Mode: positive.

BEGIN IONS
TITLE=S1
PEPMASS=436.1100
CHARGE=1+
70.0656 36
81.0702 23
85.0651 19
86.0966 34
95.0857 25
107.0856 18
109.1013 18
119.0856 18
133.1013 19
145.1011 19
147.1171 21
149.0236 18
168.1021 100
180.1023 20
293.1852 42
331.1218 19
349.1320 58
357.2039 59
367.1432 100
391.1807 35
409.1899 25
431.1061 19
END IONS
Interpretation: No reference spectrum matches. Formula: undetermined. Low-mass fragments fit 147.1171 C11H15+, 145.1011 C11H13+, 133.1013 C10H13+, 119.0856 C9H11+, 109.1013 C8H13+, 107.0856 C8H11+, 95.0857 C7H11+, 86.0966 C5H12N+, 81.0702 C6H9+, 70.0656 C4H8N+. Possible markers: 86.0966 (leucine or isoleucine immonium), 70.0656 (proline immonium). Elutes at 3.0 min.

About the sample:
Source: Rattus norvegicus
Mass spectrometer: Q Exactive
Material: feces
Dataset: ONR RatStudy
Repository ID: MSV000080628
